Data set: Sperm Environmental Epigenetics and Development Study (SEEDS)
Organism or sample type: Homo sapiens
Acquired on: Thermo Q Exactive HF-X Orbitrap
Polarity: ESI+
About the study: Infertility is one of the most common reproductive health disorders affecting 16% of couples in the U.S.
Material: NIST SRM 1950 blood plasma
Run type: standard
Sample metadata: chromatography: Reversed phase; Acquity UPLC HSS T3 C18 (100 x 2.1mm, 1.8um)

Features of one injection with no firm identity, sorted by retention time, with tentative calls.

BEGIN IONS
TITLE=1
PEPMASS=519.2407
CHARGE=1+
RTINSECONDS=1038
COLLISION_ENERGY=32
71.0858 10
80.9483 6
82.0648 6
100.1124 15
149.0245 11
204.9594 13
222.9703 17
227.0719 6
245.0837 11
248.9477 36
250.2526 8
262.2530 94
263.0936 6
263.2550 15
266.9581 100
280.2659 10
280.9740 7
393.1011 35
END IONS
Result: Low-mass fragments fit 100.1124 C6H14N+, 82.0648 C5H8N+, 71.0858 C5H11+. No confident formula. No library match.

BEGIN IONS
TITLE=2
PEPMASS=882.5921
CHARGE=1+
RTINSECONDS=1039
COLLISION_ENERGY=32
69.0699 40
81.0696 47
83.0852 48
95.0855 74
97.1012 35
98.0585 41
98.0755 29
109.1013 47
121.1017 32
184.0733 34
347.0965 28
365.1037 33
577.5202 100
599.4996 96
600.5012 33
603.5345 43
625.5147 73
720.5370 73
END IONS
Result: Low-mass fragments fit 121.1017 C9H13+, 109.1013 C8H13+, 97.1012 C7H13+, 95.0855 C7H11+, 83.0852 C6H11+, 81.0696 C6H9+, 69.0699 C5H9+. No confident formula. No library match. The spectrum may be mixed.

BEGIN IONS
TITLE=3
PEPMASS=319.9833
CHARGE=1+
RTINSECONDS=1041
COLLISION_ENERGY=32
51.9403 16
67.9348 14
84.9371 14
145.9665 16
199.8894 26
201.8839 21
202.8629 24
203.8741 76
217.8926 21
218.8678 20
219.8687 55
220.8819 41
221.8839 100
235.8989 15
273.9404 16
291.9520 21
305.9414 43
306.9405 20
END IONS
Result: Likely inorganic or metal-containing ion. (p = 0.80)

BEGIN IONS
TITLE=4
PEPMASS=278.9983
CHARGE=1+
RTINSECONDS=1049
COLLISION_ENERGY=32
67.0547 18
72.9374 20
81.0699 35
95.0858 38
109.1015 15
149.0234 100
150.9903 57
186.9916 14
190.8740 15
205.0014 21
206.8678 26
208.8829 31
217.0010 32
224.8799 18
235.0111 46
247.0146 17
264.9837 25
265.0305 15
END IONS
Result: Likely inorganic or metal-containing ion. (p = 0.80) The spectrum may be mixed.

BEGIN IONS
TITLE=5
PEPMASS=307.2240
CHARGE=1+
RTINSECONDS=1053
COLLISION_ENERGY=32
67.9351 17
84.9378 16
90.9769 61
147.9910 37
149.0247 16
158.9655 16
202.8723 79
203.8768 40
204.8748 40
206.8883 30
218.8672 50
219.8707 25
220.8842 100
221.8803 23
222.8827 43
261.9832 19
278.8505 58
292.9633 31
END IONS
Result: No confident formula. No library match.

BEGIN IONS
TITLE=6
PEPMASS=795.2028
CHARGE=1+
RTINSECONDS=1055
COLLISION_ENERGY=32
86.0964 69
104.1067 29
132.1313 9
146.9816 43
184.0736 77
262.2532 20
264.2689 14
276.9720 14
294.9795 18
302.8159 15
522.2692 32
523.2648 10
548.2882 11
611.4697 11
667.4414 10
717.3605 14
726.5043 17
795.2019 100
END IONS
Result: Low-mass fragments fit 104.1067 C5H14NO+, 86.0964 C5H12N+. No confident formula. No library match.

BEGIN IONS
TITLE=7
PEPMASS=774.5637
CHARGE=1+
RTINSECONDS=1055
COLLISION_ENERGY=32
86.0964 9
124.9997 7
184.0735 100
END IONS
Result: Probably PC 34:2;O, C42H80NO9P, as [M+H]+. (p = 0.86).
Fragment ions: m/z 86.0964 C5H12N+; m/z 124.9997 C2H6O4P+; m/z 184.0735 C5H15NO4P+

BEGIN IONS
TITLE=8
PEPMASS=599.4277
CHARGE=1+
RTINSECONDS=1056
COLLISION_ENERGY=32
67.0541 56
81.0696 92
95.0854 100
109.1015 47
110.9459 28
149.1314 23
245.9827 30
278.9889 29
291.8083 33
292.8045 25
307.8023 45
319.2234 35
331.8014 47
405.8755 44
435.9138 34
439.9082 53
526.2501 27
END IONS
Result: Ion formula probably C35H60NaO6+. The call may need more than this one scan.
